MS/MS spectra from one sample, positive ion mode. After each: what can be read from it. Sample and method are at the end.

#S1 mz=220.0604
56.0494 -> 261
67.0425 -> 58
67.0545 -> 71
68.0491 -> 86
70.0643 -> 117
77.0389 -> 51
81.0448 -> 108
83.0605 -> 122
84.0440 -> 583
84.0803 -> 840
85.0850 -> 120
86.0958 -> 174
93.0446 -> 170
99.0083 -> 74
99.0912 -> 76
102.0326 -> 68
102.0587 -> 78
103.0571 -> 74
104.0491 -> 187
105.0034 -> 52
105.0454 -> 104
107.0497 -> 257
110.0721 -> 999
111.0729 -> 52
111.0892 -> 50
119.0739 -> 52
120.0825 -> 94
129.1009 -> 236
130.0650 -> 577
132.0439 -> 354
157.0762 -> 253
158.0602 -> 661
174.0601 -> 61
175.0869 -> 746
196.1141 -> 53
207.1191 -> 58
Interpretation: The ion is C11H10NO4+. Another ion of the same compound would help confirm this. RT = 4.8 min

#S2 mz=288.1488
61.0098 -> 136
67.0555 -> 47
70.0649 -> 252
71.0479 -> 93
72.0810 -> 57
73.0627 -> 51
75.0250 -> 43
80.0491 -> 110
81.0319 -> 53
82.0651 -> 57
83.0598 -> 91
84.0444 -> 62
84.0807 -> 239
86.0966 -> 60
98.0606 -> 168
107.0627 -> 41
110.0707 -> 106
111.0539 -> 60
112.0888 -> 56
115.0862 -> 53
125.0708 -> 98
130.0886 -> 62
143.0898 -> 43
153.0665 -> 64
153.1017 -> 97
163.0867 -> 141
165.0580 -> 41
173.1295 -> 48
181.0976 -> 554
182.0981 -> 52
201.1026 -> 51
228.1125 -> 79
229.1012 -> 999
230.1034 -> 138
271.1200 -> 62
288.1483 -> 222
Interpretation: Likely formula C11H21N5O2S ([M+H]+, ion C11H22N5O2S+). RT = 4.9 min.
Possible structures for C11H21N5O2S [M+H]+ (probability): CSCCC1NC(=O)C(CCCNC(=N)N)NC1=O (in silico): 0.18 | none of these: 0.82
Fragment ions: 288.1483: precursor | 229.1012: C10H17N2O2S+ (CH5N3 lost) | 181.0976: C9H13N2O2+ (C2H9N3S lost) | 173.1295: C8H17N2O2+ (C3H5N3S lost) | 163.0867: C9H11N2O+ (C2H11N3OS lost) | 153.1017: C8H13N2O+ (C3H9N3OS lost) | 153.0665: C7H9N2O2+ (C4H13N3S lost) | 143.0898: C8H15S+ (C3H7N5O2 lost) | 125.0708: C6H9N2O+ (C5H13N3OS lost) | 115.0862: C5H11N2O+ (C6H11N3OS lost) | 110.0707: C5H8N3+ (C6H14N2O2S lost) | 98.0606: C5H8NO+ (C6H14N4OS lost) | 86.0966: C5H12N+ | 84.0807: C5H10N+ | 84.0444: C4H6NO+ | 83.0598: C4H7N2+ | 82.0651: C5H8N+ | 80.0491: C5H6N+ | 72.0810: C4H10N+ | 70.0649: C4H8N+ | 61.0098: C2H5S+

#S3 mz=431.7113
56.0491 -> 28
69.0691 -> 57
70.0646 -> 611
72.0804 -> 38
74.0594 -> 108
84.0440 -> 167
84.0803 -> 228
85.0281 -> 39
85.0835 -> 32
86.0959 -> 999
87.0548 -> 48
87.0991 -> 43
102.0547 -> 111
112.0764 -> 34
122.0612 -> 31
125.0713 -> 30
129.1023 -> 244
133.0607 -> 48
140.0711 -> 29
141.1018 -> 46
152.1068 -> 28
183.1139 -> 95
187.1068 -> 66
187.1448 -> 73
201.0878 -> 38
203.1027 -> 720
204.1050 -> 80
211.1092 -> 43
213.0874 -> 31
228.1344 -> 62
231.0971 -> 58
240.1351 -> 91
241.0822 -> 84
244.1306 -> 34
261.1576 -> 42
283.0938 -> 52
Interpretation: Fragments with one fitting formula: 129.1023 C6H13N2O+, 102.0547 C4H8NO2+, 86.0959 C5H12N+, 84.0803 C5H10N+, 84.0440 C4H6NO+, 74.0594 C3H8NO+, 70.0646 C4H8N+. Often a marker: 86.0959 (leucine or isoleucine immonium), 84.0803 (lysine or pipecolate immonium), 84.0440 (glutamate or glutamine fragment); isomers are possible. RT = 5.2 min

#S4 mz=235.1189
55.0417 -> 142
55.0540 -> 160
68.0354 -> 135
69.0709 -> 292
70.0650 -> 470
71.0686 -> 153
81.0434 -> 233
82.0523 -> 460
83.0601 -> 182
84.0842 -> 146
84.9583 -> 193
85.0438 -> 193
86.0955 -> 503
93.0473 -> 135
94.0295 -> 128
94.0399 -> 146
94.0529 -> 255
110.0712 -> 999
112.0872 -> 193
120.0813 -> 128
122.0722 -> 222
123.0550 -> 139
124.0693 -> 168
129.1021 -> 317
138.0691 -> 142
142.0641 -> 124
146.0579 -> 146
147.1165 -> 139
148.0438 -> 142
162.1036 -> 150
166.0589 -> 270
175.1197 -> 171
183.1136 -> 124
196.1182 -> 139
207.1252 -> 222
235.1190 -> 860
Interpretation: [M+H]+ of C11H14N4O2; best candidate, uncertain: Cyclo(his-pro), O=C1C(Cc2cnc[nH]2)N=C(O)C2CCCN12. Likely class: Carboxylic acids and derivatives. RT = 5.2 min.
Possible structures for C11H14N4O2 [M+H]+ (probability): Cyclo(his-pro), O=C1C(Cc2cnc[nH]2)N=C(O)C2CCCN12: 0.61 | none of these: 0.39
Fragment ions: 235.1190: precursor | 207.1252: C10H15N4O+ (CO lost) | 162.1036: C9H12N3+ (C2H3NO2 lost) | 123.0550: C6H7N2O+ (C5H8N2O lost) | 122.0722: C6H8N3+ (C5H7NO2 lost) | 120.0813: C8H10N+ (C3H5N3O2 lost) | 112.0872: C5H10N3+ (C6H5NO2 lost) | 110.0712: C5H8N3+ (C6H7NO2 lost) | 94.0529: C5H6N2+• | 94.0399: C4H4N3+ (C7H11NO2 lost) | 94.0295: C5H4NO+ (C6H11N3O lost) | 83.0601: C4H7N2+ (C7H8N2O2 lost) | 70.0650: C4H8N+ (C7H7N3O2 lost) | 69.0709: C5H9+ (C6H6N4O2 lost) | 55.0540: C4H7+ (C7H8N4O2 lost)

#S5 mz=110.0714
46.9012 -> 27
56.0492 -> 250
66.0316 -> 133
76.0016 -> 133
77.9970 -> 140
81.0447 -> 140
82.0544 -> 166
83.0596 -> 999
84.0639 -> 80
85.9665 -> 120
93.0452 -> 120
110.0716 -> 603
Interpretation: Likely formula C5H7N3 ([M+H]+, ion C5H8N3+). This scan alone may not settle the call. RT = 5.3 min.
Possible structures for C5H7N3 [M+H]+ (probability): 2-(1H-imidazol-5-yl)ethenamine, NC=Cc1cnc[nH]1: 0.06 | 3,4-diaminopyridine, N=c1cc[nH]cc1N: 0.05 | 5-ethenyl-1H-imidazol-4-amine, C=Cc1[nH]cnc1N: 0.03 | none of these: 0.86
Fragment ions: 110.0716: precursor | 93.0452: C5H5N2+ (NH3 lost) | 83.0596: C4H7N2+ (HCN lost) | 81.0447: C4H5N2+ (CH3N lost) | 56.0492: C3H6N+ (C2H2N2 lost)

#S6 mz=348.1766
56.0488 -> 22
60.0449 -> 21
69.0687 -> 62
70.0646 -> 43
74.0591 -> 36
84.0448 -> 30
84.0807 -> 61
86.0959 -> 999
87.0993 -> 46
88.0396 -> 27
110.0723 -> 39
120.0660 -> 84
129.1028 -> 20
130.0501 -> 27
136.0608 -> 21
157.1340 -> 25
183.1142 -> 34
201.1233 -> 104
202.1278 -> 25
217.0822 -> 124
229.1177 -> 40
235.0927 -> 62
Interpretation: Tentatively Ile-Asp-Thr, CCC(C)C(N)C(=O)NC(CC(=O)O)C(=O)NC(C(=O)O)C(C)O or a related isomer (C14H25N3O7, [M+H]+). Likely class: Polypeptides. RT = 5.3 min.
Possible structures for C14H25N3O7 [M+H]+ (probability): Ile-Asp-Thr, CCC(C)C(N)C(=O)NC(CC(=O)O)C(=O)NC(C(=O)O)C(C)O: 0.35 | Leu-Asp-Thr, CC(C)CC(N)C(=O)NC(CC(=O)O)C(=O)NC(C(=O)O)C(C)O: 0.05 | none of these: 0.60
Fragment ions: 235.0927: C8H15N2O6+ (C6H11NO lost) | 217.0822: C8H13N2O5+ (C6H13NO2 lost) | 201.1233: C9H17N2O3+ (C5H9NO4 lost) | 120.0660: C4H10NO3+ | 86.0959: C5H12N+ | 84.0807: C5H10N+ | 70.0646: C4H8N+

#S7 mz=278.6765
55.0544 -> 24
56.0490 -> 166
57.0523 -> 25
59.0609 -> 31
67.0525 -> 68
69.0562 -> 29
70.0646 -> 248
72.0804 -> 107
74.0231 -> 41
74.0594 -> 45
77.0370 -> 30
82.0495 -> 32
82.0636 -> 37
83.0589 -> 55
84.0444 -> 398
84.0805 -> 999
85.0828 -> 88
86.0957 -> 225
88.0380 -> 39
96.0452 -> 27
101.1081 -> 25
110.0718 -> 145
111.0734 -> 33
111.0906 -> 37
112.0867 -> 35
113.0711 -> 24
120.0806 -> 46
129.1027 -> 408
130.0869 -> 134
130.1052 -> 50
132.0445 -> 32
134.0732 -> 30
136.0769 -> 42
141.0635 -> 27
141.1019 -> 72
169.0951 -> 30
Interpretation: Fragments with one fitting formula: 72.0804 C4H10N+, 70.0646 C4H8N+, 56.0490 C3H6N+. Often a marker: 70.0646 (proline immonium); isomers are possible. RT = 5.3 min

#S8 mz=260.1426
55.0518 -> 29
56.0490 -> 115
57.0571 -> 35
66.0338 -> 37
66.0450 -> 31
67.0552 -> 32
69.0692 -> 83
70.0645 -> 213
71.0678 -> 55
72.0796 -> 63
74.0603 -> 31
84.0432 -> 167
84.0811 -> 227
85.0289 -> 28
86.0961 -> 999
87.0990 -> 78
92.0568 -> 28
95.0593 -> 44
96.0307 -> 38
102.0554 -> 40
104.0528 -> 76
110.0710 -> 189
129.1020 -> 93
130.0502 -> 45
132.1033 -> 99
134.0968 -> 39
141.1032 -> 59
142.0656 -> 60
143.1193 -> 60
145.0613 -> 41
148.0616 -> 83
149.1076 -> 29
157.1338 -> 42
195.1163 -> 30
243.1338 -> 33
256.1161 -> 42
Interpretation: Ion formula probably C11H22N3O2S+. This scan alone may not settle the call. RT = 5.3 min.
Fragment ions: 157.1338: C8H17N2O+ (C3H5NOS lost) | 142.0656: C10H8N+ (CH14N2O2S lost) | 141.1032: C7H13N2O+ (C4H9NOS lost) | 129.1020: C6H13N2O+ (C5H9NOS lost) | 110.0710: C5H8N3+ (C6H14O2S lost) | 104.0528: C4H10NS+ (C7H12N2O2 lost) | 102.0554: C4H8NO2+ (C7H14N2S lost) | 86.0961: C5H12N+ (C6H10N2O2S lost) | 84.0811: C5H10N+ (C6H12N2O2S lost) | 70.0645: C4H8N+ (C7H14N2O2S lost) | 69.0692: C5H9+ (C6H13N3O2S lost) | 56.0490: C3H6N+

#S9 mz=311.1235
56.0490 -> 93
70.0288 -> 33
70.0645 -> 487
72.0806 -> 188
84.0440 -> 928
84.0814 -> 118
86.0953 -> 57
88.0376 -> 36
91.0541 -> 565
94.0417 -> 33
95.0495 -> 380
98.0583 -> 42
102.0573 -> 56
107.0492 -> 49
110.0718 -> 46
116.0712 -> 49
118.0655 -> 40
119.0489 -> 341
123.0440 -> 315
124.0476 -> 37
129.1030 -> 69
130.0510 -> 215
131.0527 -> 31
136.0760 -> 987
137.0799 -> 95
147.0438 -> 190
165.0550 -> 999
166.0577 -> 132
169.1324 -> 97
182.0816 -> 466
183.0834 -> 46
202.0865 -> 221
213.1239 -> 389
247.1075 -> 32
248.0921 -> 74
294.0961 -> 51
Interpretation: Likely Glutamyltyrosine, NC(CCC(=O)NC(Cc1ccc(O)cc1)C(=O)O)C(=O)O (C14H18N2O6, [M+H]+). RT = 5.3 min.
Possible structures for C14H18N2O6 [M+H]+ (probability): Glutamyltyrosine, NC(CCC(=O)NC(Cc1ccc(O)cc1)C(=O)O)C(=O)O: 0.86 | none of these: 0.14
Fragment ions: 248.0921: C13H14NO4+ (CH5NO2 lost) | 213.1239: C10H17N2O3+ (C4H2O3 lost) | 202.0865: C12H12NO2+ (C2H7NO4 lost) | 182.0816: C9H12NO3+ (piece *NC(Cc1ccc(O)cc1)C(=O)O) | 165.0550: C9H9O3+ (piece *C(Cc1ccc(O)cc1)C(=O)O) | 147.0438: C9H7O2+ (C5H12N2O4 lost) | 136.0760: C8H10NO+ tyrosine immonium | 130.0510: C5H8NO3+ (piece *C(=O)CCC(N)C(=O)O) | 129.1030: C6H13N2O+ (C8H6O5 lost) | 123.0440: C7H7O2+ (C7H12N2O4 lost) | 119.0489: C8H7O+ (C6H12N2O5 lost) | 116.0712: C5H10NO2+ (C9H9NO4 lost) | 107.0492: C7H7O+ hydroxybenzyl | 95.0495: C6H7O+ (piece *c1ccc(O)cc1) | 91.0541: C7H7+ benzyl/tropylium | 84.0814: C5H10N+ | 84.0440: C4H6NO+ | 72.0806: C4H10N+ | 70.0645: C4H8N+ | 56.0490: C3H6N+

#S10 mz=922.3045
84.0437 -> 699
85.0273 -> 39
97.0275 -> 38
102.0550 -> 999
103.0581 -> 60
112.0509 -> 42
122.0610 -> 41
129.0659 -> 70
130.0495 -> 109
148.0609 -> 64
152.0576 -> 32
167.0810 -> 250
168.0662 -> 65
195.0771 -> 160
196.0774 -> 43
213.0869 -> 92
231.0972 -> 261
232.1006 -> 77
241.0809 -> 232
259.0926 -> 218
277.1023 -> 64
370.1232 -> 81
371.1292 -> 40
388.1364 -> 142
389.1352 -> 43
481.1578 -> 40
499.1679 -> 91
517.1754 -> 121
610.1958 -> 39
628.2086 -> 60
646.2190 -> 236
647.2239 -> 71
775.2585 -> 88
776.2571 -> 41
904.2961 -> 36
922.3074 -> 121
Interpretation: Fragments with one fitting formula: 168.0662 C8H10NO3+, 130.0495 C5H8NO3+, 129.0659 C5H9N2O2+, 102.0550 C4H8NO2+. RT = 5.4 min

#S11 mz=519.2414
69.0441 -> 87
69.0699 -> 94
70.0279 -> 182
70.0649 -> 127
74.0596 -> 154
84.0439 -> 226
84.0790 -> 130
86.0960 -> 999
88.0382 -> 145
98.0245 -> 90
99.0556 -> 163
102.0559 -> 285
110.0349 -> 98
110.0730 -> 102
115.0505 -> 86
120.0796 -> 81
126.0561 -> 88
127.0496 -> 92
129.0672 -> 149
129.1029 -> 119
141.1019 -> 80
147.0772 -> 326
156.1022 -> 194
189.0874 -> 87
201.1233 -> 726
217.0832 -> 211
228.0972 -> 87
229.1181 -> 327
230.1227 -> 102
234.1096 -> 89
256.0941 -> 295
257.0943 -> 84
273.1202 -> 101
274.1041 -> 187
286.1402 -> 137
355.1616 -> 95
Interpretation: Fragments with one fitting formula: 156.1022 C8H14NO2+, 129.1029 C6H13N2O+, 115.0505 C4H7N2O2+, 110.0349 C4H4N3O+, 99.0556 C4H7N2O+, 86.0960 C5H12N+, 84.0439 C4H6NO+, 74.0596 C3H8NO+, 70.0649 C4H8N+, 69.0699 C5H9+. Often a marker: 86.0960 (leucine or isoleucine immonium), 84.0439 (glutamate or glutamine fragment); isomers are possible. RT = 5.4 min

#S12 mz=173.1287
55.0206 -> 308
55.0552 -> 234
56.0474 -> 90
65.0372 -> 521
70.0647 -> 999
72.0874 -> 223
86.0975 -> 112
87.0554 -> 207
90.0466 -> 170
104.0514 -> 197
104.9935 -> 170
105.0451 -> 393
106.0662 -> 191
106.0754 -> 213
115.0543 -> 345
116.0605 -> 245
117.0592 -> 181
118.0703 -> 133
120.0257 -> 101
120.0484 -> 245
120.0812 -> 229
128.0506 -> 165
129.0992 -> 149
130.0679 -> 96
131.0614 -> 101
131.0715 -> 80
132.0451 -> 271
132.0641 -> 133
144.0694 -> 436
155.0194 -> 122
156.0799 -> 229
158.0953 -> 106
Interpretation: Ion formula probably C8H17N2O2+. RT = 5.4 min

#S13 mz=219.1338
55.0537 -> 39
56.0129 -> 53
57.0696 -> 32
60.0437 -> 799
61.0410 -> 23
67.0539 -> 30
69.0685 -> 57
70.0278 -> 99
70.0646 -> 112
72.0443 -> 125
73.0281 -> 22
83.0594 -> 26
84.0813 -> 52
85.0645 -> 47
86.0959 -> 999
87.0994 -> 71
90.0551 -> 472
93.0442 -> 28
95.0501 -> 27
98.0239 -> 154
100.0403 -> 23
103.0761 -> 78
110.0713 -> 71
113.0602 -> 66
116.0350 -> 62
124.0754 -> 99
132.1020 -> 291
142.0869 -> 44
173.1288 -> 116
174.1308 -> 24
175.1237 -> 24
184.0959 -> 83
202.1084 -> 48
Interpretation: Tentatively Serylleucine, CC(C)CC(NC(=O)C(N)CO)C(=O)O or a related isomer (C9H18N2O4, [M+H]+). RT = 5.4 min.
Possible structures for C9H18N2O4 [M+H]+ (probability): Serylleucine, CC(C)CC(NC(=O)C(N)CO)C(=O)O: 0.19 | Ser-Ile, CCC(C)C(NC(=O)C(N)CO)C(=O)O: 0.19 | none of these: 0.62
Fragment ions: 202.1084: C9H16NO4+ (NH3 lost) | 173.1288: C8H17N2O2+ (CH2O2 lost) | 142.0869: C7H12NO2+ (C2H7NO2 lost) | 132.1020: C6H14NO2+ (C3H5NO2 lost) | 124.0754: C7H10NO+ (C2H9NO3 lost) | 116.0350: C4H6NO3+ (C5H13NO lost) | 113.0602: C6H9O2+ (C3H10N2O2 lost) | 103.0761: C5H11O2+ (C4H8N2O2 lost) | 98.0239: C4H4NO2+ (C5H15NO2 lost) | 90.0551: C3H8NO2+ (C6H11NO2 lost) | 86.0959: C5H12N+ (C4H7NO4 lost) | 85.0645: C5H9O+ (C4H10N2O3 lost) | 84.0813: C5H10N+ (C4H9NO4 lost) | 72.0443: C3H6NO+ (C6H13NO3 lost) | 70.0646: C4H8N+ (C5H11NO4 lost) | 60.0437: C2H6NO+ (C7H13NO3 lost) | 56.0129: C2H2NO+ (C7H17NO3 lost)

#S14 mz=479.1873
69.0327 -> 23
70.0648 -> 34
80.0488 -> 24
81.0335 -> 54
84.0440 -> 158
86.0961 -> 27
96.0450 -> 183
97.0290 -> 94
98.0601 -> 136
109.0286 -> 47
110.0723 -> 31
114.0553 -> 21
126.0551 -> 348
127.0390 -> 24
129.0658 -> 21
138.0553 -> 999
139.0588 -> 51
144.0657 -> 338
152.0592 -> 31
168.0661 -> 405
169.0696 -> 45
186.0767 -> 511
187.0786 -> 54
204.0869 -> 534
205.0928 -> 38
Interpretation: [M+H-H2O]+ of C19H32N2O13; probably (NAG)(NAM)-None, CC(=O)NC1C(OC2C(CO)OC(O)C(NC(C)=O)C2OC(C)C(=O)O)OC(CO)C(O)C1O or a near isomer. Likely class: Organooxygen compounds. RT = 5.4 min.
Possible structures (probability): (NAG)(NAM)-None, CC(=O)NC1C(OC2C(CO)OC(O)C(NC(C)=O)C2OC(C)C(=O)O)OC(CO)C(O)C1O as [M+H-H2O]+: 0.47 | (NAG)(anNAM)-None, CC(=O)NC1C(OC2C3COC(O3)C(NC(C)=O)C2OC(C)C(=O)O)OC(CO)C(O)C1O as [M+H]+: 0.07 | beta-MurNAc-(1->4)-GlcpNAc, CC(=O)NC1C(O)OC(CO)C(OC2OC(CO)C(O)C(OC(C)C(=O)O)C2NC(C)=O)C1O as [M+H-H2O]+: 0.07 | CC(=O)NC1C(OC(=O)C(C)OC2C(O)C(CO)OC(O)C2NC(C)=O)OC(CO)C(O)C1O as [M+H-H2O]+: 0.03 | none of these: 0.36
Fragment ions: 204.0869: C8H14NO5+ | 186.0767: C8H12NO4+ | 168.0661: C8H10NO3+ | 144.0657: C6H10NO3+ | 138.0553: C7H8NO2+ | 126.0551: C6H8NO2+ | 109.0286: C6H5O2+ | 98.0601: C5H8NO+ | 97.0290: C5H5O2+ | 96.0450: C5H6NO+ | 84.0440: C4H6NO+ | 81.0335: C5H5O+

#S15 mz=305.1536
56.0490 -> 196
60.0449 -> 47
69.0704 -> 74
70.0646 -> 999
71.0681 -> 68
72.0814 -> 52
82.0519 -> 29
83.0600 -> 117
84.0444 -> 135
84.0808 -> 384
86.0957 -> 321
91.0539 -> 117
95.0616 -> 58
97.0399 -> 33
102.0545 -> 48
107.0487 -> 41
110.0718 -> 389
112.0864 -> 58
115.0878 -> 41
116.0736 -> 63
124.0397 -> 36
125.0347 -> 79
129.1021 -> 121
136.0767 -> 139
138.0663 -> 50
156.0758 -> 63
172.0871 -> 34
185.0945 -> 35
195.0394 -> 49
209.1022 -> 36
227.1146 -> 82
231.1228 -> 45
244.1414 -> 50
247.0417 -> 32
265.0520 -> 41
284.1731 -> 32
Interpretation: Fragments with one fitting formula: 112.0864 C5H10N3+, 91.0539 C7H7+, 84.0808 C5H10N+, 84.0444 C4H6NO+, 83.0600 C4H7N2+, 72.0814 C4H10N+, 70.0646 C4H8N+, 69.0704 C5H9+, 56.0490 C3H6N+. Often a marker: 84.0808 (lysine or pipecolate immonium), 70.0646 (proline immonium); isomers are possible. RT = 5.5 min

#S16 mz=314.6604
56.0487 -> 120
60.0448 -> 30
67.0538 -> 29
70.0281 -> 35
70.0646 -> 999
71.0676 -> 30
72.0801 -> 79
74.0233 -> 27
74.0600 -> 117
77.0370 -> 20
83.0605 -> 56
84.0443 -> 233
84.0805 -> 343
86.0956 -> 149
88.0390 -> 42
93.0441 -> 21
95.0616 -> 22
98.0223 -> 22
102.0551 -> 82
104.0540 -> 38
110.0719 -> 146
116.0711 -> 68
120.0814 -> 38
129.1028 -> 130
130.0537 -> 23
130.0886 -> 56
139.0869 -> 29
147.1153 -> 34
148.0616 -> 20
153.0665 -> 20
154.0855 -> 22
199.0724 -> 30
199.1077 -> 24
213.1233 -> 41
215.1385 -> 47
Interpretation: Fragments with one fitting formula: 102.0551 C4H8NO2+, 84.0805 C5H10N+, 84.0443 C4H6NO+, 83.0605 C4H7N2+, 74.0600 C3H8NO+, 72.0801 C4H10N+, 70.0646 C4H8N+. Often a marker: 84.0805 (lysine or pipecolate immonium), 84.0443 (glutamate or glutamine fragment), 70.0646 (proline immonium); isomers are possible. RT = 5.6 min

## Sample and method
Sample origin: Pseudomonas aeruginosa
MS platform: timsTOF Pro
Preparation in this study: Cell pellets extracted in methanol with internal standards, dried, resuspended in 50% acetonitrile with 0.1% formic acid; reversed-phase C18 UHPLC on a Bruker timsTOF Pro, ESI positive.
This injection: time: grown to OD600 about 2; method: reversed-phase C18 LC-MS, ESI positive, timsTOF Pro; material: bacterial cell pellet; extract: methanol; strain: isolate F2165; medium: LB medium
Study: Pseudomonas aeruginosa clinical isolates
